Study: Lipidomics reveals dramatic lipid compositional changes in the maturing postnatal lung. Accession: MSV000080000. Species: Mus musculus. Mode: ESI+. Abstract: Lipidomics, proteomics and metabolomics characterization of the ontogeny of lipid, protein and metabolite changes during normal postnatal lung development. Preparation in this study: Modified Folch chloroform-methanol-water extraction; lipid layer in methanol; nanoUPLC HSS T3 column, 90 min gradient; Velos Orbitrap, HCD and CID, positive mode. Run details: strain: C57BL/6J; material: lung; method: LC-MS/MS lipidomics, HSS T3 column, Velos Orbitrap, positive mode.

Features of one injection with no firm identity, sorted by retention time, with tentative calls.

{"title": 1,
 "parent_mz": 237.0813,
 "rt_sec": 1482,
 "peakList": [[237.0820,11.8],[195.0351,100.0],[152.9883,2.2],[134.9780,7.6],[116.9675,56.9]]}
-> Probably not a sample metabolite as such: calcium adduct ion, CaC8H21O3S+.

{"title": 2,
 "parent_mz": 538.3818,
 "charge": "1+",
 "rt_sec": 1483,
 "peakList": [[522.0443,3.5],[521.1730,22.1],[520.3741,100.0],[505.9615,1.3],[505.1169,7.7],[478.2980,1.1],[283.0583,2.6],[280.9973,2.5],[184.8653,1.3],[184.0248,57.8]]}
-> Mass differences fit H2O to 520.3741. Ion formula probably C27H57NO7P+. This scan alone may not settle the call.

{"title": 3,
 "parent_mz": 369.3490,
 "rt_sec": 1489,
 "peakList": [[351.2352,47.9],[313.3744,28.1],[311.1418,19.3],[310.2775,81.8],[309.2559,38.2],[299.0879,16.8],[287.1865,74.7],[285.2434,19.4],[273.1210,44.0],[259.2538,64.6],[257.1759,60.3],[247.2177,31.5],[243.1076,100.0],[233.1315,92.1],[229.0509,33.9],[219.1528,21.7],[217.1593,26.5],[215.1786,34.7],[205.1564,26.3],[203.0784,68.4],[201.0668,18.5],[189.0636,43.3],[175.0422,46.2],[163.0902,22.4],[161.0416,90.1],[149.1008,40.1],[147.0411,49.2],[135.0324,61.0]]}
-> Ion formula C27H45+; adduct and structure open. This scan alone may not settle the call. Much of the strong signal is not assigned to this ion.

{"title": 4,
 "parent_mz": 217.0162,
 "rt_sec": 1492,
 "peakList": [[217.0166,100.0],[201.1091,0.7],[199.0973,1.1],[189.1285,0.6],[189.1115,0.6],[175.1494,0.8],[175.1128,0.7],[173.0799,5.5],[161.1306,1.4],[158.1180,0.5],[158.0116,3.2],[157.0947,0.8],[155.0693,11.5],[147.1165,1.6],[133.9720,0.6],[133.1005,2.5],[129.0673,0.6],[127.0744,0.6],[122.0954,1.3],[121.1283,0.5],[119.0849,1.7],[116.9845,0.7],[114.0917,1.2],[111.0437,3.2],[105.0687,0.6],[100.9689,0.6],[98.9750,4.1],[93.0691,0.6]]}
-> Small ions: 111.0437 C6H7O2+. No confident formula. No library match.

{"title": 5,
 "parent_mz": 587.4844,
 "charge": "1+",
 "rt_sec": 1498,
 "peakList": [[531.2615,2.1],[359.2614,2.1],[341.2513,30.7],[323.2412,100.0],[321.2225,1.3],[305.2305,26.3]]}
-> Candidate ion formulas, none certain: C35H63N4O3+, score 0.14. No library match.

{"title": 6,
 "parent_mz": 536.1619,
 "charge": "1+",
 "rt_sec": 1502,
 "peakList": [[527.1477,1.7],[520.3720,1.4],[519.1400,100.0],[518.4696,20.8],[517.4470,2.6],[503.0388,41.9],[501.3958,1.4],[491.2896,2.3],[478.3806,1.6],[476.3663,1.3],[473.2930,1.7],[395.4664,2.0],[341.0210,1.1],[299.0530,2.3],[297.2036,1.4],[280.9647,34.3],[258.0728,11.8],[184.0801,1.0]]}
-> Reads as siloxane background ion. This scan alone may not settle the call.

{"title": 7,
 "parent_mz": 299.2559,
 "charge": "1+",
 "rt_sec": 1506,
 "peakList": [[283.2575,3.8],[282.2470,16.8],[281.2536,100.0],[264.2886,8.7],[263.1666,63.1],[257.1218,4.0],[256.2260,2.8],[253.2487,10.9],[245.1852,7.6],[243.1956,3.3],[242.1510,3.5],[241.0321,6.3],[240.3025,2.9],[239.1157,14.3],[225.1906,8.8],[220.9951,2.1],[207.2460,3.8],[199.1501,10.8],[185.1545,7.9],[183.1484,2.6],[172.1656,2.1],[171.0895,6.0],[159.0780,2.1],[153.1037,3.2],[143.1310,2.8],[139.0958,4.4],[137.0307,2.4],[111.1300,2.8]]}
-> Ion formula probably C18H35O3+. This scan alone may not settle the call. Much of the strong signal is not assigned to this ion.

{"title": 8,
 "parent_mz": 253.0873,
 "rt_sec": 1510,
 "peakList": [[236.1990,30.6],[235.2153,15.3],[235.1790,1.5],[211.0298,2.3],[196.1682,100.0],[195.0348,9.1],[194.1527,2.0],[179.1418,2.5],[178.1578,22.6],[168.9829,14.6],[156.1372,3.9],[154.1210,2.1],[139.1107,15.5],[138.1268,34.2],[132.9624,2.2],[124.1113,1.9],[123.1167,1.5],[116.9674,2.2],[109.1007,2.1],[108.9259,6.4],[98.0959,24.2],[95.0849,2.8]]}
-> No confident formula. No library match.

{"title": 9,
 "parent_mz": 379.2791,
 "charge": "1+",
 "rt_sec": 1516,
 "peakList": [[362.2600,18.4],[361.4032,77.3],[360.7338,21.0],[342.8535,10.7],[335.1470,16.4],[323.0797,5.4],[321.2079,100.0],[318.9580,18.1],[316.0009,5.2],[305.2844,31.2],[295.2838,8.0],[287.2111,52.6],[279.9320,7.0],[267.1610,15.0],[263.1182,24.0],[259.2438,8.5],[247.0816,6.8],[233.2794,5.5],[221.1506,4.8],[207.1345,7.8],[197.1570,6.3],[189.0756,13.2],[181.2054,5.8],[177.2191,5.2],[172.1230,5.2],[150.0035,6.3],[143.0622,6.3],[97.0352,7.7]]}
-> Ion formula C21H40NaO4+; adduct and structure open. Another ion of the same compound would help confirm this.

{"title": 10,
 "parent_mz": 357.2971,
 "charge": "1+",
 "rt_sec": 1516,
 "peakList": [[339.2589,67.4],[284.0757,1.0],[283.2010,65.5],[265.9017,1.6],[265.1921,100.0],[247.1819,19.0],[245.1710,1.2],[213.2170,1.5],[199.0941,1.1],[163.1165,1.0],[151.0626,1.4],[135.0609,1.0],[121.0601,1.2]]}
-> Ion formula C21H41O4+; adduct and structure open. This scan alone may not settle the call. Much of the strong signal is not assigned to this ion.

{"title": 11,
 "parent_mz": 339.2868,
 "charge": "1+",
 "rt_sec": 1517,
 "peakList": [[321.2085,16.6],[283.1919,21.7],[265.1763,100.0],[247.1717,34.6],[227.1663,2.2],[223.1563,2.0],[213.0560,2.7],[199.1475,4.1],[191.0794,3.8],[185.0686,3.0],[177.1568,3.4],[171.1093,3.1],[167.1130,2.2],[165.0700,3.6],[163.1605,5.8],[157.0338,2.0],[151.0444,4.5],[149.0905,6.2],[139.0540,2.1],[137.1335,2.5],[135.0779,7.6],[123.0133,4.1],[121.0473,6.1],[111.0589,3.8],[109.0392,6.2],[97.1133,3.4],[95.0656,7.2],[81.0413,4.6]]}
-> Ion formula C21H39O3+; adduct and structure open. This scan alone may not settle the call. Much of the strong signal is not assigned to this ion.

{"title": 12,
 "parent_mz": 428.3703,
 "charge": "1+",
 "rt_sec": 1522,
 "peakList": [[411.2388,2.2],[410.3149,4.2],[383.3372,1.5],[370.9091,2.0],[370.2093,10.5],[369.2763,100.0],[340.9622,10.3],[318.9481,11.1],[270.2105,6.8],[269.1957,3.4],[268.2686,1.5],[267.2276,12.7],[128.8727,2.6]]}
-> Ion formula probably C25H50NO4+. Much of the strong signal is not assigned to this ion.

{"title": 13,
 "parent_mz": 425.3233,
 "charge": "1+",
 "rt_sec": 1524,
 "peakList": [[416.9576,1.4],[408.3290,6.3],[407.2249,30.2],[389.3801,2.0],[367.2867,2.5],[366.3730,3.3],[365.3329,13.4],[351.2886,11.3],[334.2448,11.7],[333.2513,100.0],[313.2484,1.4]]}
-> Ion formula C25H45O5+; adduct and structure open. This scan alone may not settle the call. Much of the strong signal is not assigned to this ion.

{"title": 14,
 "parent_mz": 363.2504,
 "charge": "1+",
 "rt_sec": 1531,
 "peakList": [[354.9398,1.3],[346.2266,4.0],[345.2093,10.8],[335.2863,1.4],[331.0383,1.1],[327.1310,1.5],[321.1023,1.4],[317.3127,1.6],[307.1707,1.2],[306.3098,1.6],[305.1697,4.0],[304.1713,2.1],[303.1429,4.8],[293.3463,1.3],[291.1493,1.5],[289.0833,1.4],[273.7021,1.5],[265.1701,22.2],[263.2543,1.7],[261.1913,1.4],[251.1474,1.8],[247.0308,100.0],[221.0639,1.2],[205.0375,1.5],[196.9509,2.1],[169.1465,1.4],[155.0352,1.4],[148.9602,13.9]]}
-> Ion formula C22H35O4+; adduct and structure open. This scan alone may not settle the call. Much of the strong signal is not assigned to this ion.

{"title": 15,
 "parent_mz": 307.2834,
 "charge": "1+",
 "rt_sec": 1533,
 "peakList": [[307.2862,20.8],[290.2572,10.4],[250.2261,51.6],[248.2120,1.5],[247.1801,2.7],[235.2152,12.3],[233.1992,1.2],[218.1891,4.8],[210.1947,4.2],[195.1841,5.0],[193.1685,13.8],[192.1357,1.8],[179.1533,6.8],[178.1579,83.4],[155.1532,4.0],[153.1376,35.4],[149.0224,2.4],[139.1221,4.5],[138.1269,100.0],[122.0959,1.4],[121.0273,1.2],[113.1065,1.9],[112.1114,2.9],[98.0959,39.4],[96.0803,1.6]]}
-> Mass differences fit NH3 to 290.2572. Main product ions: 250.2261 C15H28N3+, 193.1685 C12H21N2+, 178.1579 C12H20N+, 153.1376 C9H17N2+, 138.1269 C9H16N+, 98.0959 C6H12N+. [M+H]+ of C18H34N4; a weak lead is CCC1CC(=NN=C2CC(C)(C)NC(C)(C)C2)CC(C)(C)N1 or something close to it.
Ranked candidates for C18H34N4 [M+H]+: CC1(C)CC(=NN=C2CC(C)(C)NC(C)(C)C2)CC(C)(C)N1, p=0.22 | CCC1CC(=NN=C2CC(C)(C)NC(C)(C)C2)CC(C)(C)N1, p=0.09 | not listed, p=0.69
